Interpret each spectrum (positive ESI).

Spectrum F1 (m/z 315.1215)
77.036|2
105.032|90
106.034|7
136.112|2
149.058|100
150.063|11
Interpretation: Composition C18H19O5+; not identified further. A better scan would help confirm this. Much of the strong signal is not assigned to this ion. RT 380 s.

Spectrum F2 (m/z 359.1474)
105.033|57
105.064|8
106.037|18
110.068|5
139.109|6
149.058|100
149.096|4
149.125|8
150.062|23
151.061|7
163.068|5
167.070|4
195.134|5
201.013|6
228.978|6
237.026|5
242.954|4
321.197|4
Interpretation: Tentative composition C20H23O6+. Another ion of the same compound would help confirm this. Estimated probability 0.71. RT 381 s.
Peaks:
105.033 C7H5O+
149.058 C9H9O2+
167.070 C9H11O3+ (C11H12O3 lost)

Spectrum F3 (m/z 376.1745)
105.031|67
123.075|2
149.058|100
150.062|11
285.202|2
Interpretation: Composition C20H26NO6+; not identified further. A better scan would help confirm this. Much of the strong signal is not assigned to this ion. RT 382 s.

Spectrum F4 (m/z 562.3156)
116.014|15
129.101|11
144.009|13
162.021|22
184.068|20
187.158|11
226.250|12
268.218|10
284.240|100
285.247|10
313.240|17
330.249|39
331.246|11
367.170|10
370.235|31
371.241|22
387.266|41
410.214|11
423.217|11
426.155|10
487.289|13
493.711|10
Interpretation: No annotation. RT 384 s.

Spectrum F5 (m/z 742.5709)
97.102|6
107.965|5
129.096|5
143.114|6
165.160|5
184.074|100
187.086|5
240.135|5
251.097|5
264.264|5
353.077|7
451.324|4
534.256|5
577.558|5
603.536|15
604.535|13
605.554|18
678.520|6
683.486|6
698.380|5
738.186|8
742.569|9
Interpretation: Likely the lipid PC O-34:3 (C42H80NO7P, [M+H]+). Estimated probability 0.75. RT 392 s.
Peaks:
604.535 C39H72O4+•
678.520 C40H73NO5P+ (C2H8O2 lost)
742.569 C42H81NO7P+ (precursor)

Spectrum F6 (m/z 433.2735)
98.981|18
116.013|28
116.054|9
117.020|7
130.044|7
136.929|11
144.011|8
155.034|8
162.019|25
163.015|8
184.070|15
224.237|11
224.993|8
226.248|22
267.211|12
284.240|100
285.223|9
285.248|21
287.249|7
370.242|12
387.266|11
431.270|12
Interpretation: Losses from the precursor: CH2O2 to 387.266. RT 394 s.

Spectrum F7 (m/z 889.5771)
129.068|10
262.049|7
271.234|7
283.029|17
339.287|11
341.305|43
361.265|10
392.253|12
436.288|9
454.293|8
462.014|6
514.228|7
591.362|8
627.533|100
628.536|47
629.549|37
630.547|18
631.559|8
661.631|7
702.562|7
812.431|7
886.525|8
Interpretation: Likely the lipid PI 38:3 (C47H85O13P, [M+H]+). Estimated probability 0.75. RT 400 s.
Peaks:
339.287 C21H39O3+
392.253 C23H36O5+•
591.362 C30H56O9P+
627.533 C41H71O4+
629.549 C41H73O4+
631.559 C41H75O4+

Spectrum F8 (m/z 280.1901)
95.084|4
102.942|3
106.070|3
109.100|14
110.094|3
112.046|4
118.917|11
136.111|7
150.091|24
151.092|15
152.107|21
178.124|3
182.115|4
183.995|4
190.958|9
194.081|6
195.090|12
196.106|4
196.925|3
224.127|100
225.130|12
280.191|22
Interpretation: C16H26NO3+; most likely C16H25NO3 as [M+H]+. No structure assigned. A better scan would help confirm this. Estimated probability 0.78. RT 401 s.
Peaks:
95.084 C7H11+ (C9H15NO3 lost)
109.100 C8H13+ (C8H13NO3 lost)
136.111 C9H14N+ (C7H12O3 lost)
150.091 C9H12NO+ (C7H14O2 lost)
182.115 C10H16NO2+ (C6H10O lost)
224.127 C12H18NO3+ (C4H8 lost)
280.191 C16H26NO3+ (precursor)

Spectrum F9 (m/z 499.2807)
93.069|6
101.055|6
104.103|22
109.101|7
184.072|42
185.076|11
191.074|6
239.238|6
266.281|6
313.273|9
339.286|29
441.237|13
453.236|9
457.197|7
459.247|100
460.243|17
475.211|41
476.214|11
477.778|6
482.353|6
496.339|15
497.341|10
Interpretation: Low-mass fragments fit 109.101 C8H13+, 93.069 C7H9+. RT 411 s.

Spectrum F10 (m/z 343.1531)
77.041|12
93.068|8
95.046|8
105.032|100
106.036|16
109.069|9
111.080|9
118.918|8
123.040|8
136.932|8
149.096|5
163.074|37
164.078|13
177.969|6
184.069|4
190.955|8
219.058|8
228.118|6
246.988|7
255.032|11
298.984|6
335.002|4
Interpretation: [M+H]+ of C20H22O5; best candidate, uncertain: Di(propylene glycol) dibenzoate, CC(COCC(C)OC(=O)c1ccccc1)OC(=O)c1ccccc1. Estimated probability 0.68. RT 424 s.
Peaks:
105.032 C7H5O+
111.080 C7H11O+
149.096 C10H13O+ (C10H10O4 lost)
163.074 C10H11O2+ (C10H12O3 lost)
Chance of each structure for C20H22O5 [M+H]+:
Di(propylene glycol) dibenzoate, CC(COCC(C)OC(=O)c1ccccc1)OC(=O)c1ccccc1, p=0.68
2-(2-benzoyloxypropoxy)propyl benzoate, CC(COC(=O)c1ccccc1)OCC(C)OC(=O)c1ccccc1, p=0.13
3-(3-benzoyloxypropoxy)propyl benzoate, O=C(OCCCOCCCOC(=O)c1ccccc1)c1ccccc1, p=0.03
2-(1-benzoyloxypropan-2-yloxy)propyl benzoate, CC(COC(=O)c1ccccc1)OC(C)COC(=O)c1ccccc1, p=0.03
3-(2-benzoyloxypropoxy)propyl benzoate, CC(COCCCOC(=O)c1ccccc1)OC(=O)c1ccccc1, p=0.03
something else, p=0.10

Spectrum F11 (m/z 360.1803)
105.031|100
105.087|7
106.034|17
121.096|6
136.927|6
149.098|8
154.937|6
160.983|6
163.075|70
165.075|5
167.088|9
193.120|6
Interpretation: Tentative composition C20H26NO5+. Much of the strong signal is not assigned to this ion. RT 427 s.

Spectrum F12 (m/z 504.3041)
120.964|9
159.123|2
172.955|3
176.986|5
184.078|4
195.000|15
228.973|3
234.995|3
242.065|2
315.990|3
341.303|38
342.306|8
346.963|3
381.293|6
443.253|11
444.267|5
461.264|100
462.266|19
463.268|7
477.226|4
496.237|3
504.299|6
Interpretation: Composition C23H48NNaO7P+; not identified further. A better scan would help confirm this. RT 439 s.

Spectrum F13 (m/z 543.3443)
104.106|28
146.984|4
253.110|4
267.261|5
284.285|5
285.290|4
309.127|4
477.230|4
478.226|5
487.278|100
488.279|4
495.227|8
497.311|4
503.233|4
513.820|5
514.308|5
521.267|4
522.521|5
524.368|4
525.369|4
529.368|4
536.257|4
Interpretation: Losses from the precursor: C4H8 to 487.278. Low-mass fragments fit 104.106 C5H14NO+. RT 443 s.

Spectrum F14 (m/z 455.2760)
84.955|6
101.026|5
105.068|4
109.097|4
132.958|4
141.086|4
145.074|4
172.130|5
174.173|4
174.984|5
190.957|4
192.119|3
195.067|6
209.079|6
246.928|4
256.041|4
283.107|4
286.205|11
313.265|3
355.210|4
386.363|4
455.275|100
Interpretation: Tentative composition C26H40NaO5+. Another ion of the same compound would help confirm this. RT 447 s.

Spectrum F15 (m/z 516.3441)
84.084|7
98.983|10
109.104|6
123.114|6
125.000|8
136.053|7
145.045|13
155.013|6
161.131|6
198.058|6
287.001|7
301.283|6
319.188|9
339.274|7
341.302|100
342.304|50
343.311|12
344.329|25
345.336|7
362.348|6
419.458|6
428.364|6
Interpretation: Tentative composition C27H51NO6P+. Estimated probability 0.58. RT 447 s.
Peaks:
98.983 H4O4P+
125.000 C2H6O4P+
161.131 C12H17+
341.302 C21H41O3+ (C6H10NO3P lost)
344.329 C24H42N+ (C3H9O6P lost)

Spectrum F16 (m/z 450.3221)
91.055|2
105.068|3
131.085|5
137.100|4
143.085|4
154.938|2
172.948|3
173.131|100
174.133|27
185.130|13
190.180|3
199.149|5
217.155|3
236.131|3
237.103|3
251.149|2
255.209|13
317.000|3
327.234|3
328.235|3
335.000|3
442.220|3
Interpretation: Tentative composition C26H44NO5+. A better scan would help confirm this. Estimated probability 0.80. RT 447 s.
Peaks:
131.085 C10H11+
143.085 C11H11+
173.131 C13H17+
185.130 C14H17+
255.209 C19H27+ (C7H17NO5 lost)

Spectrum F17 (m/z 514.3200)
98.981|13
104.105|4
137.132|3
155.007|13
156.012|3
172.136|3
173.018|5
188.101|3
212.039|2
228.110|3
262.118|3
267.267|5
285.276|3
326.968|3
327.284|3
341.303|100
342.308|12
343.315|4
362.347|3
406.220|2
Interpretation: A weak lead: LPG 18:0, C24H49O9P, [M+H]+. The selected precursor is its M+1 isotope peak. Estimated probability 0.56. RT 450 s.

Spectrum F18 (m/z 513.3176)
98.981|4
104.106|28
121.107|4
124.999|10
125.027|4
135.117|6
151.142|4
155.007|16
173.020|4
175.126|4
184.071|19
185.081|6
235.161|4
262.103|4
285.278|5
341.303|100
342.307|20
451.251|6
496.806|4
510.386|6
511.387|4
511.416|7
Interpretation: A weak lead: LPG 18:0, C24H49O9P, [M+H]+. Estimated probability 0.60. RT 451 s.
Peaks:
124.999 C2H6O4P+
173.020 C3H10O6P+
285.278 C18H37O2+
341.303 C21H41O3+ (C3H9O6P lost)

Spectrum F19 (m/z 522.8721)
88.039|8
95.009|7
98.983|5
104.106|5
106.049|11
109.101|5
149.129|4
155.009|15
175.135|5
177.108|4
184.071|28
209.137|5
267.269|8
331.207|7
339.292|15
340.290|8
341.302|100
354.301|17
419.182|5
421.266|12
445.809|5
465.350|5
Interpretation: Low-mass fragments fit 106.049 C3H8NO3+, 88.039 C3H6NO2+. RT 456 s.

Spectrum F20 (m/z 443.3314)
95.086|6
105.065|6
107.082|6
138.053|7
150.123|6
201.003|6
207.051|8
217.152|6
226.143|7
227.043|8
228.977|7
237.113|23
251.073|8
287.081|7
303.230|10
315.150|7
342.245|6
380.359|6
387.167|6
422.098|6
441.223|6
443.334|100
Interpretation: Low-mass fragments fit 150.123 C5H16N3O2+, 105.065 C3H9N2O2+, 95.086 C7H11+. RT 467 s.

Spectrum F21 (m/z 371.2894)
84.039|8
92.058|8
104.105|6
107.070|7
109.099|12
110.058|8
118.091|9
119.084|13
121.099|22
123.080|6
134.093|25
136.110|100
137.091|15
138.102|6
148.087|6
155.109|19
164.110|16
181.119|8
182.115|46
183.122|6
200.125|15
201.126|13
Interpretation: Composition C20H39N2O4+; not identified further. Much of the strong signal is not assigned to this ion. RT 470 s.

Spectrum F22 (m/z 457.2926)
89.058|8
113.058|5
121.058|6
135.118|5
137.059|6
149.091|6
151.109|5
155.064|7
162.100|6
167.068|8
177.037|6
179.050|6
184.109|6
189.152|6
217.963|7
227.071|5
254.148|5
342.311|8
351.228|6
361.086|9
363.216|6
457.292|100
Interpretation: Tentative composition C26H42NaO5+. Another ion of the same compound would help confirm this. RT 484 s.

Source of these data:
Source: Homo sapiens
Instrument: maXis
Clinical group: cystic fibrosis
Method: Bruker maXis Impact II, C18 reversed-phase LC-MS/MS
Extract: ethyl acetate and methanol
Material: sputum
Title: Longitudinal CF Sputum Samples
